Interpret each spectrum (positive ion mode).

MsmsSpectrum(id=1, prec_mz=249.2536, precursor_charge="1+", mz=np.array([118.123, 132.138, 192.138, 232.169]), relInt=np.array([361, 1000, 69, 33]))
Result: Fragments with one fitting formula: 132.138 C7H18NO+, 118.123 C6H16NO+. Retention time: 82.6 min.

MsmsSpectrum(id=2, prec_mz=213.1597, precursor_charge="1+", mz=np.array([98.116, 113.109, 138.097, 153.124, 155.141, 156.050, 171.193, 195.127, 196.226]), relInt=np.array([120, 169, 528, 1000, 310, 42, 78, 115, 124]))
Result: Composition C11H21N2O2+; not identified further. This scan alone may not settle the call. Some main peaks are unassigned, so the spectrum may be mixed. Retention time: 82.6 min.

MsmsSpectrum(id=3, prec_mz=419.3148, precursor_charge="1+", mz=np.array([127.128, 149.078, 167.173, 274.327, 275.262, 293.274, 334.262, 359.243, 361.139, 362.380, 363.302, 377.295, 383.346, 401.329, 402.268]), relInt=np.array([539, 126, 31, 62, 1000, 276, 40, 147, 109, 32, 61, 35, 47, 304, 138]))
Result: Tentative composition C26H43O4+. This scan alone may not settle the call. Some main peaks are unassigned, so the spectrum may be mixed. Retention time: 82.7 min.

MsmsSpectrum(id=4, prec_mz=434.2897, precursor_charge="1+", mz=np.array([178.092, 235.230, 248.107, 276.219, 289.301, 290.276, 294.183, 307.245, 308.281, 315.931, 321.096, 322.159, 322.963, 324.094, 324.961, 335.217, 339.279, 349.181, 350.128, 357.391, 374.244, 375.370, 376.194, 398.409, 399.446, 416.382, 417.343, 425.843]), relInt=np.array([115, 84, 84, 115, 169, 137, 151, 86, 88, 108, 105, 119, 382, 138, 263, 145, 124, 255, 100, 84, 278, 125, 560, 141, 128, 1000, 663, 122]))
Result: Tentative composition C25H40NO5+. Some main peaks are unassigned, so the spectrum may be mixed. Retention time: 82.7 min.

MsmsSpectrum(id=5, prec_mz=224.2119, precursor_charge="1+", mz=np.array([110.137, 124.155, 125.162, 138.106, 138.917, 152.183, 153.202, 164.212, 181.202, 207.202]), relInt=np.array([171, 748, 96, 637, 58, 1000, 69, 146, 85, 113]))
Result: Composition C13H26N3+; not identified further. This scan alone may not settle the call. Some main peaks are unassigned, so the spectrum may be mixed. Retention time: 82.7 min.

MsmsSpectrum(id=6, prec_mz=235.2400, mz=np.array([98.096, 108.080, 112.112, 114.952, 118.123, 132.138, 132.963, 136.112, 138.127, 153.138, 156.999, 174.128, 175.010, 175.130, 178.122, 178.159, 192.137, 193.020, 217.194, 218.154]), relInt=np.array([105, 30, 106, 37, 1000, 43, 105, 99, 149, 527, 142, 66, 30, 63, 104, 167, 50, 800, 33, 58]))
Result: The ion at 118.123 would be the monomer if this is a proton-bound dimer. Retention time: 82.8 min.

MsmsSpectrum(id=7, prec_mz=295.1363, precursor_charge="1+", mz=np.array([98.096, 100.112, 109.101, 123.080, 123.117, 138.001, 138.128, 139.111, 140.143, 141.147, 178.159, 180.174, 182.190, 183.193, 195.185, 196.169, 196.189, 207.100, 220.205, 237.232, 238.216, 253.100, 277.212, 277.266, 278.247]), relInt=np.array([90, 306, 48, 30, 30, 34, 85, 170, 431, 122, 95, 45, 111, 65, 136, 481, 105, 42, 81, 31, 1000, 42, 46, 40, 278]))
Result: Fragments with one fitting formula: 100.112 C6H14N+, 98.096 C6H12N+. Retention time: 82.9 min.

MsmsSpectrum(id=8, prec_mz=239.2100, precursor_charge="1+", mz=np.array([98.096, 116.968, 117.971, 124.112, 125.096, 126.128, 127.131, 138.000, 138.127, 139.111, 139.123, 140.126, 162.000, 164.143, 165.127, 178.159, 179.027, 180.995, 182.154, 196.039, 196.169, 197.040, 221.201, 222.185, 239.211]), relInt=np.array([47, 43, 13, 83, 41, 46, 31, 28, 55, 56, 27, 17, 13, 64, 13, 26, 30, 17, 370, 28, 112, 68, 87, 148, 1000]), assignment=["C6H12N+", "", "", "C8H14N+", "C8H13O+", "C8H16N+", "", "", "C9H16N+", "C9H15O+", "C8H15N2+", "", "", "C11H18N+ (C3H9NO lost)", "", "C12H20N+ (C2H7NO lost)", "", "", "C11H20NO+ (C3H7N lost)", "", "C12H22NO+ (C2H5N lost)", "", "C14H25N2+ (H2O lost)", "C14H24NO+ (NH3 lost)", "C14H27N2O+ (precursor)"])
Result: Ion C14H27N2O+, likely [M+H]+ of C14H26N2O; structure open. Confidence 0.71. Retention time: 83.0 min.

MsmsSpectrum(id=9, prec_mz=210.1963, precursor_charge="1+", mz=np.array([91.054, 95.086, 96.081, 98.097, 100.112, 109.101, 110.096, 112.076, 113.107, 124.112, 125.096, 133.028, 138.127, 140.106, 150.128, 151.123, 152.107, 153.138, 154.122, 154.142, 165.163, 168.138, 169.095, 169.133, 193.132, 193.170, 194.153, 194.173]), relInt=np.array([347, 84, 273, 87, 75, 129, 124, 72, 811, 160, 189, 92, 66, 71, 132, 1000, 119, 482, 448, 875, 94, 815, 87, 222, 112, 707, 301, 86]), assignment=["C7H7+", "C7H11+", "C6H10N+", "C6H12N+", "C6H14N+", "C8H13+", "C7H12N+", "", "C6H13N2+ (C6H11N lost)", "C8H14N+ (C4H10N2 lost)", "", "", "C9H16N+ (C3H8N2 lost)", "", "C10H16N+ (C2H8N2 lost)", "C9H15N2+ (C3H9N lost)", "", "C9H17N2+ (C3H7N lost)", "", "", "", "", "", "", "", "C12H21N2+ (NH3 lost)", "", ""])
Result: Ion C12H24N3+, likely [M+H]+ of C12H23N3; structure open. This scan alone may not settle the call. Confidence 0.79. Retention time: 83.0 min.

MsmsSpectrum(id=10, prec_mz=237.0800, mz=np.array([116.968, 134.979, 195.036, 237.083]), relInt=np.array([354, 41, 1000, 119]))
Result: Probably not a sample metabolite as such: calcium adduct ion, CaC8H21O3S+. Confidence 0.93. Retention time: 83.1 min.

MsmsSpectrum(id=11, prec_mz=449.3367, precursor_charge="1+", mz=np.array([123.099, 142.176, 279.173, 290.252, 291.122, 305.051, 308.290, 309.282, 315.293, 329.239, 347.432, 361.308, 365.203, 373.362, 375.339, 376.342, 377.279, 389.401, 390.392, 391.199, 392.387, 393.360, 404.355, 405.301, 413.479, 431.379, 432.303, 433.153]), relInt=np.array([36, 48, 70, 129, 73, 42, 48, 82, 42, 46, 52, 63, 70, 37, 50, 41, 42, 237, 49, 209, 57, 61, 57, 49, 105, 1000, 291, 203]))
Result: Tentative composition C26H45N2O4+. Some main peaks are unassigned, so the spectrum may be mixed. Retention time: 83.1 min.

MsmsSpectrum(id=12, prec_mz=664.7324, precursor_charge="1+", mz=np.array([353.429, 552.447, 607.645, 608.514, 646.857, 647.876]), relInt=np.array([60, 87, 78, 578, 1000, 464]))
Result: Reads as inorganic or metal-containing ion. Confidence 0.80. Retention time: 83.2 min.

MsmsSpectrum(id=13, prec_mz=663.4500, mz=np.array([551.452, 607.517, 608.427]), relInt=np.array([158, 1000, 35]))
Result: Composition C42H64O4P+; not identified further. This scan alone may not settle the call. Some main peaks are unassigned, so the spectrum may be mixed. Retention time: 83.2 min.

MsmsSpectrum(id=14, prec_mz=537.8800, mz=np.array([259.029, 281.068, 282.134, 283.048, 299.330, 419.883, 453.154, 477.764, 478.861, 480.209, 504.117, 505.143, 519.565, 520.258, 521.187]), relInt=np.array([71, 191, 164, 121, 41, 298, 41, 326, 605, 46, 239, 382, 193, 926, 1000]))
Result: Reads as inorganic or metal-containing ion. This scan alone may not settle the call. Confidence 0.78. Retention time: 83.2 min.

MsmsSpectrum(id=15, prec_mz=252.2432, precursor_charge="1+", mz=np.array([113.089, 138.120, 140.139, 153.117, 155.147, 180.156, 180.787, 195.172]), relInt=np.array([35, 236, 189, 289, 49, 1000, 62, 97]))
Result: Composition C15H30N3+; not identified further. This scan alone may not settle the call. Some main peaks are unassigned, so the spectrum may be mixed. Retention time: 83.3 min.

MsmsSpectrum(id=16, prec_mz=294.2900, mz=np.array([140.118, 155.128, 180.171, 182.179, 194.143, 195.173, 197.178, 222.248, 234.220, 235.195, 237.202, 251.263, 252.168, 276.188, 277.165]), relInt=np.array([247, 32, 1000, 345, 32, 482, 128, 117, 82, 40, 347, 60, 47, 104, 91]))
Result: Composition C18H36N3+; not identified further. This scan alone may not settle the call. Some main peaks are unassigned, so the spectrum may be mixed. Retention time: 83.4 min.

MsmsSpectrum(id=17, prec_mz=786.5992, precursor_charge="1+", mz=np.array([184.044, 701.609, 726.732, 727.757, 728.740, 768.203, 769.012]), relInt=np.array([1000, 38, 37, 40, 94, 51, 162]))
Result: Tentative composition C44H85NO8P+. Likely class: Glycerophospholipids. Confidence 0.65. Retention time: 83.5 min.

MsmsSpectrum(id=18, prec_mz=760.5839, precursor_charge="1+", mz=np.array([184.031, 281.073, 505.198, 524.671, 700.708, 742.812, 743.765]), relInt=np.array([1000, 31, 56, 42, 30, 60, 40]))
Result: Tentative composition C42H83NO8P+. This scan alone may not settle the call. Confidence 0.84. Retention time: 83.6 min.

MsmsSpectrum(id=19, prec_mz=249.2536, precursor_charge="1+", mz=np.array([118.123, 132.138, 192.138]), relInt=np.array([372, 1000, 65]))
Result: Fragments with one fitting formula: 132.138 C7H18NO+, 118.123 C6H16NO+. Retention time: 83.6 min.

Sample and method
Sample origin: Homo sapiens
MS platform: LTQ Orbitrap Velos
Preparation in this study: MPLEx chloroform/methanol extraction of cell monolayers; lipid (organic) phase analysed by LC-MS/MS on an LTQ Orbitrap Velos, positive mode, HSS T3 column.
Treatment: mock infection
Material: primary human airway epithelial cells
Method: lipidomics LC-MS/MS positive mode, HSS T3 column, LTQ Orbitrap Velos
Time: 48 h
Data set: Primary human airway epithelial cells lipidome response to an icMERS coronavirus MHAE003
